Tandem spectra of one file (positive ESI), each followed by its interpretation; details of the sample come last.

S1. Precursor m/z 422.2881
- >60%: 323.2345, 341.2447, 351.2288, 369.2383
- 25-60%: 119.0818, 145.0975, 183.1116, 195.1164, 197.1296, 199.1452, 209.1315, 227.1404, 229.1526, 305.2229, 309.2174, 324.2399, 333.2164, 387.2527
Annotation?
C24H40NO5+; most likely C24H36O5 as [M+NH4]+. No structure assigned. Much of the strong signal is not assigned to this ion. RT = 286 s

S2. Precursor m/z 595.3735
- >60%: 188.0671
- 25-60%: 205.0931, 337.1056, 337.2543, 541.3405 [C35H45N2O3+ (3 H2O lost)]
- 5-25%: 123.0370, 159.0849, 177.1087, 199.1448, 213.1582 [C11H21N2O2+], 277.1736 [C12H25N2O5+], 281.1676, 287.1337, 338.2515 [C16H36NO6+], 353.1868 [C21H25N2O3+], 495.3282, 542.3496 [C35H46N2O3+•], 593.3486
What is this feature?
[M+H]+ of C35H50N2O6; a weak lead is Trp-CA, CC(CCC(=O)NC(Cc1c[nH]c2ccccc12)C(=O)O)C1CCC2C3C(O)CC4CC(O)CCC4(C)C3CC(O)C12C or something close to it. Likely class: Steroids and steroid derivatives. Estimated probability 0.58. RT = 344 s.
Structure candidates for C35H50N2O6 [M+H]+, most likely first: Trp-CA, CC(CCC(=O)NC(Cc1c[nH]c2ccccc12)C(=O)O)C1CCC2C3C(O)CC4CC(O)CCC4(C)C3CC(O)C12C, p=0.22 | other, p=0.78

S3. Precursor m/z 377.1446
- >60%: 243.0833 [C9H13N3O5+•]
- 25-60%: 172.0828, 216.0719, 377.1472 [C17H21N4O6+ precursor]
- 5-25%: 96.0388, 175.0684, 190.0426, 198.0670 [C13H10O2+•], 203.0634, 204.0988, 219.0988, 230.0128, 233.0744, 244.0896, 266.1056, 275.0631, 315.0955 [C16H15N2O5+ (CH6N2O lost)], 357.2186
Which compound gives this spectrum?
Tentatively Riboflavin, Cc1cc2nc3c(=O)[nH]c(=O)nc-3n(CC(O)C(O)C(O)CO)c2cc1C (C17H20N4O6, [M+H]+). Likely class: Pteridines and derivatives. Estimated probability 0.58. RT = 193 s.
Structure candidates for C17H20N4O6 [M+H]+, most likely first: Riboflavin, Cc1cc2nc3c(=O)[nH]c(=O)nc-3n(CC(O)C(O)C(O)CO)c2cc1C, p=0.58 | Cc1ccc2c(nc3c(=O)[nH]c(=O)nc-3n2CC(O)C(O)C(O)CO)c1C, p=0.09 | Cc1cc2nc3c(=O)n(O)c(=O)nc-3n(CC(O)C(O)CCO)c2cc1C (in silico), p=0.04 | other, p=0.29

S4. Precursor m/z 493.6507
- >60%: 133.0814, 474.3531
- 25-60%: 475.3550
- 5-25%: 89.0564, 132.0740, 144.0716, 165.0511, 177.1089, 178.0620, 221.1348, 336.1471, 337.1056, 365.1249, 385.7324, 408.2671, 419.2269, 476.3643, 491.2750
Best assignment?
No formula scored well. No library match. RT = 260 s

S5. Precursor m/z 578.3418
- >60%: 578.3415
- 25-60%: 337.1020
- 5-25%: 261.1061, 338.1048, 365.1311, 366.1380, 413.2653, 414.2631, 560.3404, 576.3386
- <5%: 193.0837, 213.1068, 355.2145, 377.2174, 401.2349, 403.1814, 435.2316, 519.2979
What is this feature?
Ion formula probably C33H49NNaO6+. Another ion of the same compound would help confirm this. RT = 348 s

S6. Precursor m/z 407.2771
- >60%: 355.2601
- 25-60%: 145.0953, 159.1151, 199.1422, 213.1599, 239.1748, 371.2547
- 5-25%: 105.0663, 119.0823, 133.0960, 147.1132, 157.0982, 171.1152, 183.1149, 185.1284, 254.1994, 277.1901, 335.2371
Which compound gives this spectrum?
Small ions: 133.0960 C5H13N2O2+. No formula scored well. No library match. RT = 327 s

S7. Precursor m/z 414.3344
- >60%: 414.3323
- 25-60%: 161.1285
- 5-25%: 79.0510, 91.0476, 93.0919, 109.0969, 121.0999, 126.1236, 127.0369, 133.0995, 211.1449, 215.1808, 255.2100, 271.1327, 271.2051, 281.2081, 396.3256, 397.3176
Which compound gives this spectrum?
No formula scored well. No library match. RT = 333 s

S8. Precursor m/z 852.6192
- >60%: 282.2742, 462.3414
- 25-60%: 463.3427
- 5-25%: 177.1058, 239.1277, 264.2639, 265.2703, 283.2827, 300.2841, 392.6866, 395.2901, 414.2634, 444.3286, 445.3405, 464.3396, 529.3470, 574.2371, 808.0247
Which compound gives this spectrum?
No formula scored well. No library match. RT = 358 s

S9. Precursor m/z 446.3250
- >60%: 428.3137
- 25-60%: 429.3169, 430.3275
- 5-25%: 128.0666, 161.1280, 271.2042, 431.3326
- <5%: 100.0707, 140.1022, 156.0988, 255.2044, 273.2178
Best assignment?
Losses from the precursor: H2O to 428.3137. Small ions: 161.1280 C7H17N2O2+. No formula scored well. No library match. RT = 277 s

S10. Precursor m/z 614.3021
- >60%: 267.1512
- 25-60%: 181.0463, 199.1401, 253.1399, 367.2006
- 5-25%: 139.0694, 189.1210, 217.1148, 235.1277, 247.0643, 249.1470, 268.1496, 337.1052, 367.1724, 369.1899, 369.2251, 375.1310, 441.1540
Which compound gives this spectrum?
Ion formula probably C26H48NO15+. Another ion of the same compound would help confirm this. RT = 216 s

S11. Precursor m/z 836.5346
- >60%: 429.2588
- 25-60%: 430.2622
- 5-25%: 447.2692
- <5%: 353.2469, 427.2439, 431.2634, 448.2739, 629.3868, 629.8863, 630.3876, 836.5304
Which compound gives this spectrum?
Composition C48H76NaO10+; not identified further. What was isolated is the M+1 isotope of that ion. Estimated probability 0.94. RT = 309 s

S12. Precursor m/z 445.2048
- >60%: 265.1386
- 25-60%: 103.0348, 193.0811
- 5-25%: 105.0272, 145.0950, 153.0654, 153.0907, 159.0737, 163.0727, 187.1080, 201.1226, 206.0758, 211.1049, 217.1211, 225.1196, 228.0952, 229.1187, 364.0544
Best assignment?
Small ions: 153.0654 C7H9N2O2+. No formula scored well. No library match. RT = 197 s

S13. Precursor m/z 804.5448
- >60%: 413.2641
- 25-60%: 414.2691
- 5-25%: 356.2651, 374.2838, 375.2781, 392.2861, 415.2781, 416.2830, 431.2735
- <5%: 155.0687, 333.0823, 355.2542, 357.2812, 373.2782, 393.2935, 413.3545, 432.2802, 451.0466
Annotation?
Ion formula probably C48H76NaO8+. What was isolated is the M+1 isotope of that ion. Estimated probability 0.80. RT = 354 s

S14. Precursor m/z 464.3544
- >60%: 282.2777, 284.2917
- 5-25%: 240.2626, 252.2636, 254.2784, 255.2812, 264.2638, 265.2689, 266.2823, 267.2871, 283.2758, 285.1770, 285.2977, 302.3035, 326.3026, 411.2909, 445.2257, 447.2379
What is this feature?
Losses from the precursor: C6H10O5 to 302.3035, C6H12O6 to 284.2917. No formula scored well. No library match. RT = 364 s

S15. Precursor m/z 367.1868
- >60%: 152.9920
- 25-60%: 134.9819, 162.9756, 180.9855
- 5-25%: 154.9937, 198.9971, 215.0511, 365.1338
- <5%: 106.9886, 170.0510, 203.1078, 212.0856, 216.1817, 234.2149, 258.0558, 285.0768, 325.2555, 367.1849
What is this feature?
Ion formula probably C16H32O7P+. Much of the strong signal is not assigned to this ion. RT = 362 s

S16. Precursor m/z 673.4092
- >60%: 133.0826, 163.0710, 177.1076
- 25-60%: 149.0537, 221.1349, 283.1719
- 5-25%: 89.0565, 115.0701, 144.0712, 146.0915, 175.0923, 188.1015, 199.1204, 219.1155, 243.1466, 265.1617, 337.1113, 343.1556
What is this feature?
Small ions: 146.0915 C5H12N3O2+. No formula scored well. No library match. RT = 283 s

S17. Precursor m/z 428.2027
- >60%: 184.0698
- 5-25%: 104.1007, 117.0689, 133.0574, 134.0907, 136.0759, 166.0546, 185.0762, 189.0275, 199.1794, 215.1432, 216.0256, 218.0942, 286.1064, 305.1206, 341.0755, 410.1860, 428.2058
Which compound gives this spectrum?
Small ions: 136.0759 C8H10NO+, 117.0689 C9H9+. No formula scored well. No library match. RT = 203 s

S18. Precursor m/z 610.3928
- >60%: 592.3820 [C33H54NO8+ (H2O lost)]
- 25-60%: 337.1009, 365.1349, 593.3911 [C33H55NO8+•]
- 5-25%: 120.0775, 128.0657, 169.0459, 265.1347, 267.1591 [C15H23O4+], 281.1331 [C22H17+], 295.1508, 298.1276 [C14H20NO6+], 307.1460 [C24H19+], 351.1479, 366.1349, 369.1776, 391.1473, 594.3885
Which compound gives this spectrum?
Ion formula probably C33H56NO9+. Likely class: Steroids and steroid derivatives. Estimated probability 0.69. RT = 225 s

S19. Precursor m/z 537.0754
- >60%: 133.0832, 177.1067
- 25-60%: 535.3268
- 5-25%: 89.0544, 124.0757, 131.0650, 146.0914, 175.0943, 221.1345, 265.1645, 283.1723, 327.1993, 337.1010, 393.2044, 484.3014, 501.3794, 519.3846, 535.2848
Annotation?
Small ions: 146.0914 C5H12N3O2+, 124.0757 C7H10NO+. No formula scored well. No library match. RT = 275 s

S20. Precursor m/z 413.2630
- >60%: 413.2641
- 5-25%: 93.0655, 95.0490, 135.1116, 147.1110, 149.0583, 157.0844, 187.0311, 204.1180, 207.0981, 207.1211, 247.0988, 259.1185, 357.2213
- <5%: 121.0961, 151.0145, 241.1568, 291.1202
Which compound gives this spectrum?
Ion formula probably C24H38NaO4+. Another ion of the same compound would help confirm this. RT = 345 s

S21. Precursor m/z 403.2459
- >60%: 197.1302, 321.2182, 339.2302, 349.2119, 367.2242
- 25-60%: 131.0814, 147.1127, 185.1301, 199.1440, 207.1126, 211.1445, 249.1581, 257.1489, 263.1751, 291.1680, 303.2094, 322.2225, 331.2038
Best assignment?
Losses from the precursor: 2 H2O to 367.2242, CH2O2 + H2O to 339.2302. Small ions: 131.0814 C5H11N2O2+. No formula scored well. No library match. RT = 303 s

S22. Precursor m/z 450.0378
- >60%: 236.0332, 370.0808 [C16H15F3N3O2S+ (SO3 lost)]
- 25-60%: 135.0508
- 5-25%: 136.0694, 205.0671, 237.0330, 336.0956 [C16H13F3N3O2+], 337.1041, 338.1120, 371.0892
- <5%: 123.0559, 204.0590, 215.0112, 222.0713, 238.0270, 253.0802, 308.1106, 450.0398 [C16H15F3N3O5S2+ precursor]
Best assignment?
[M+H]+ of C16H14F3N3O5S2; a weak lead is Cc1c(OCC(F)(F)F)ccnc1CSc1nc2ccc(OS(=O)(=O)O)cc2[nH]1 or something close to it. Likely class: Benzimidazoles. Estimated probability 0.52. RT = 232 s.
Structure candidates for C16H14F3N3O5S2 [M+H]+, most likely first: Cc1c(OCC(F)(F)F)ccnc1CSc1nc2ccc(OS(=O)(=O)O)cc2[nH]1, p=0.39 | Cc1c(OCC(F)(F)F)ccnc1CSc1nc2c(OS(=O)(=O)O)cccc2[nH]1, p=0.29 | other, p=0.32

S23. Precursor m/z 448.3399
- >60%: 430.3289 [C27H44NO3+ (H2O lost)]
- 5-25%: 128.0658, 428.3130, 431.3307
- <5%: 161.1278, 255.2092, 273.2181, 429.3195, 432.3383
Best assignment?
Composition C27H46NO4+; not identified further. Likely class: Steroids and steroid derivatives. This scan alone may not settle the call. Estimated probability 0.90. RT = 265 s

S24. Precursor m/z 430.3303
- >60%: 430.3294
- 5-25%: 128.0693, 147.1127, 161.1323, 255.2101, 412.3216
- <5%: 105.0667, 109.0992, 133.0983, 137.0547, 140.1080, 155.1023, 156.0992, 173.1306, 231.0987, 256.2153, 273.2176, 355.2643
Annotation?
Composition C27H44NO3+; not identified further. RT = 272 s

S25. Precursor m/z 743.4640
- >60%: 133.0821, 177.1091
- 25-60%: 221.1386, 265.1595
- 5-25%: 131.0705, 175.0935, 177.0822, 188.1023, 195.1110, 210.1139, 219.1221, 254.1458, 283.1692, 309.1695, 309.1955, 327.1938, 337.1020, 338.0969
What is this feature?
Small ions: 131.0705 C6H11O3+. No formula scored well. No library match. RT = 276 s

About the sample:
Species: Homo sapiens
MS platform: maXis
Study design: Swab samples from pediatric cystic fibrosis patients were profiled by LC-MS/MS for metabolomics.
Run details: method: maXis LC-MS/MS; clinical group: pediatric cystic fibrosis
Data set: Pediatric CF samples
Accession: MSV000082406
